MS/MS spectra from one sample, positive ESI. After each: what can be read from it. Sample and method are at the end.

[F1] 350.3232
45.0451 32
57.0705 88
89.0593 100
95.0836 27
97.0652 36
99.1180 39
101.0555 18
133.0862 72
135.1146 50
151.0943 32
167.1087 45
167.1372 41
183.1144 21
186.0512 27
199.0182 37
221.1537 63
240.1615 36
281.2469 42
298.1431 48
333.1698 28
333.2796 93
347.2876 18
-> Fragments with one fitting formula: 97.0652 C6H9O+, 89.0593 C4H9O2+, 57.0705 C4H9+. Retention 1304 s.

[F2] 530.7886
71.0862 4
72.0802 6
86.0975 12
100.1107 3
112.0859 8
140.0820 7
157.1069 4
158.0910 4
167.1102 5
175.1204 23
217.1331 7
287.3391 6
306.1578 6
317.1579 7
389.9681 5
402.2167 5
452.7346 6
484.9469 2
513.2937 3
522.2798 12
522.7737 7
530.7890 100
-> Fragments with one fitting formula: 86.0975 C5H12N+, 72.0802 C4H10N+, 71.0862 C5H11+. Retention 799 s.

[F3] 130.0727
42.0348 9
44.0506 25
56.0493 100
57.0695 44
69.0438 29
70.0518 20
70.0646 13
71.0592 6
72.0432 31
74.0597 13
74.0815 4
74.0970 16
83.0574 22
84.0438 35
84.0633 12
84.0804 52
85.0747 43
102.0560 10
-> Neutral losses: C2H4O2 to 70.0518. Fragments with one fitting formula: 85.0747 C4H9N2+, 84.0804 C5H10N+, 84.0438 C4H6NO+, 74.0597 C3H8NO+, 72.0432 C3H6NO+, 71.0592 C3H7N2+, 70.0646 C4H8N+, 69.0438 C3H5N2+, 57.0695 C4H9+, 56.0493 C3H6N+. Retention 850 s.

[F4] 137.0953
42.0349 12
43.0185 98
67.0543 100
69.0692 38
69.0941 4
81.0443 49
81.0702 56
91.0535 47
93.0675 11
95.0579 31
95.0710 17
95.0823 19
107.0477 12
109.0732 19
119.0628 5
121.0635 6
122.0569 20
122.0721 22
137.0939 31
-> Tentative composition C9H13O+. Confidence 0.75. Retention 1318 s.
Peaks:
- m/z 122.0721 C8H10O+•
- m/z 121.0635 C8H9O+ loss of CH4
- m/z 91.0535 C7H7+ loss of C2H6O
- m/z 81.0702 C6H9+ loss of C3H4O
- m/z 69.0692 C5H9+ loss of C4H4O
- m/z 67.0543 C5H7+ loss of C4H6O
- m/z 43.0185 C2H3O+ loss of C7H10

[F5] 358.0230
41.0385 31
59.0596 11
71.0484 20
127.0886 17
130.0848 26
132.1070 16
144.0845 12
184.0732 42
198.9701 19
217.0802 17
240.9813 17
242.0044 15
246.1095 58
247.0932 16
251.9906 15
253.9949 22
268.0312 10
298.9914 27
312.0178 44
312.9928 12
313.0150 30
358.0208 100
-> Neutral losses: CH2O2 to 312.0178. Fragments with one fitting formula: 59.0596 C2H7N2+, 41.0385 C3H5+. Retention 805 s.

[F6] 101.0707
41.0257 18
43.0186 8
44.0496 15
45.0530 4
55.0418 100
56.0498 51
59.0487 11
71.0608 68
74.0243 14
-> Tentative formulas, best first: C4H9N2O+ (score 0.82, explains 88%). If right, neutral C4H8N2O, [M+H]+. If C4H9N2O+: fragments: 71.0608 C3H7N2+, 59.0487 C3H7O+, 56.0498 C3H6N+, 44.0496 C2H6N+, 43.0186 C2H3O+. Neutral losses: CH2O to 71.0608, CH3NO to 56.0498. Retention 844 s.

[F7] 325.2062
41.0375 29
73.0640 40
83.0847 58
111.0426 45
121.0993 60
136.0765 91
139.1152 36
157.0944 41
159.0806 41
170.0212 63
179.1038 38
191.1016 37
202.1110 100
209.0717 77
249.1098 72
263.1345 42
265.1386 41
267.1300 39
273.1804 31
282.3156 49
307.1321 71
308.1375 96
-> Fragments with one fitting formula: 136.0765 C8H10NO+, 83.0847 C6H11+, 41.0375 C3H5+. Retention 1282 s.

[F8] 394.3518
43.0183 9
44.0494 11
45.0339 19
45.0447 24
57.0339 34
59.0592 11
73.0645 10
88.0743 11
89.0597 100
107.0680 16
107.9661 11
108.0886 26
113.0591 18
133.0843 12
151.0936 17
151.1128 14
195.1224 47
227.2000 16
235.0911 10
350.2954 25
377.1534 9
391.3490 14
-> Fragments with one fitting formula: 89.0597 C4H9O2+, 59.0592 C2H7N2+, 57.0339 C3H5O+, 45.0339 C2H5O+, 44.0494 C2H6N+, 43.0183 C2H3O+. Retention 1226 s.

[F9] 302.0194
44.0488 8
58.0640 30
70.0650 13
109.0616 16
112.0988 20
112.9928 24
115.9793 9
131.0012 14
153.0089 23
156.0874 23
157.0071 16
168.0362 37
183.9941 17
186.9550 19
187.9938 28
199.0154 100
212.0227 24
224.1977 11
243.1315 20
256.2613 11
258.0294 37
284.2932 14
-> Neutral losses: CO2 to 258.0294. Fragments with one fitting formula: 70.0650 C4H8N+, 58.0640 C3H8N+, 44.0488 C2H6N+. Retention 873 s.

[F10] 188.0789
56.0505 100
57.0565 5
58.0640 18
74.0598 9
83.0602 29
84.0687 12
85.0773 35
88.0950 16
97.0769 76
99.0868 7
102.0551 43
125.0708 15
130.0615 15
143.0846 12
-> Tentative formulas, best first: C5H10N5O3+ (score 0.14, explains 68%). Fragments with one fitting formula: 97.0769 C5H9N2+, 83.0602 C4H7N2+, 58.0640 C3H8N+, 56.0505 C3H6N+. Retention 841 s.

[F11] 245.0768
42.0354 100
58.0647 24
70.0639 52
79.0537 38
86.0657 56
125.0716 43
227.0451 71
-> Fragments with one fitting formula: 125.0716 C6H9N2O+, 79.0537 C6H7+, 70.0639 C4H8N+, 58.0647 C3H8N+. Retention 828 s.

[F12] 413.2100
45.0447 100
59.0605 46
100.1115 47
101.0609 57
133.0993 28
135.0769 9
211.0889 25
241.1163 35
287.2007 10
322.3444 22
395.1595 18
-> Fragments with one fitting formula: 100.1115 C6H14N+, 59.0605 C2H7N2+. Retention 1197 s.

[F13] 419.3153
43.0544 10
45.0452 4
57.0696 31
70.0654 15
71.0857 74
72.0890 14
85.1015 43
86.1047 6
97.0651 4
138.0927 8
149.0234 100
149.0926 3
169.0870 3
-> Fragments with one fitting formula: 85.1015 C6H13+, 71.0857 C5H11+, 70.0654 C4H8N+, 57.0696 C4H9+, 43.0544 C3H7+. Retention 846 s.

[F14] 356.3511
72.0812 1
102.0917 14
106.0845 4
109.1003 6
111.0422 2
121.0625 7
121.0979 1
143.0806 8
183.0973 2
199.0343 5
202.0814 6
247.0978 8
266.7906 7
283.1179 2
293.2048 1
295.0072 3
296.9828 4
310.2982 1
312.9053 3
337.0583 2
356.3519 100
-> Fragments with one fitting formula: 102.0917 C5H12NO+, 72.0812 C4H10N+. Retention 1123 s.

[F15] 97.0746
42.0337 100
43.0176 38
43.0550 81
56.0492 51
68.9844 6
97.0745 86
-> Fragments with one fitting formula: 56.0492 C3H6N+, 43.0550 C3H7+, 42.0337 C2H4N+. Retention 797 s.

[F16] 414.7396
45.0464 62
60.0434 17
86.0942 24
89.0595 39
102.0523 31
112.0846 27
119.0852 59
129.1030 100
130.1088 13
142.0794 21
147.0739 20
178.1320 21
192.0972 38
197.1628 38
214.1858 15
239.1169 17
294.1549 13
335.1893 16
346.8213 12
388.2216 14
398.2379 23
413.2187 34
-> Fragments with one fitting formula: 129.1030 C6H13N2O+, 119.0852 C9H11+, 89.0595 C4H9O2+, 60.0434 C2H6NO+. Retention 901 s.

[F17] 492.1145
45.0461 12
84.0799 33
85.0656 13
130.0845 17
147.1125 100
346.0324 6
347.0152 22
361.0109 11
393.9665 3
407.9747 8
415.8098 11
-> Fragments with one fitting formula: 85.0656 C5H9O+, 84.0799 C5H10N+. Retention 815 s.

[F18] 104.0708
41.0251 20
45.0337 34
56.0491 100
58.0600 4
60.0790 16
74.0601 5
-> Tentative composition C4H10NO2+. The call may need more than this one scan. Confidence 0.84. Retention 841 s.
Peaks:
- m/z 74.0601 C3H8NO+ loss of CH2O
- m/z 56.0491 C3H6N+ loss of CH4O2
- m/z 45.0337 C2H5O+ loss of C2H5NO

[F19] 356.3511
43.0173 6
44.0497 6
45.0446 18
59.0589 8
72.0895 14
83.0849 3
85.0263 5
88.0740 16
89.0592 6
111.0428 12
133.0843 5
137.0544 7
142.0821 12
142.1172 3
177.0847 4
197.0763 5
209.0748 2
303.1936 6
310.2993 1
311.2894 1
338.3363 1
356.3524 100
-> Fragments with one fitting formula: 89.0592 C4H9O2+, 83.0849 C6H11+, 44.0497 C2H6N+, 43.0173 C2H3O+. Retention 1242 s.

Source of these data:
Organism: Homo sapiens
Acquired on: 6545 Q-TOF LC/MS
Dose: 2 uL injection
Data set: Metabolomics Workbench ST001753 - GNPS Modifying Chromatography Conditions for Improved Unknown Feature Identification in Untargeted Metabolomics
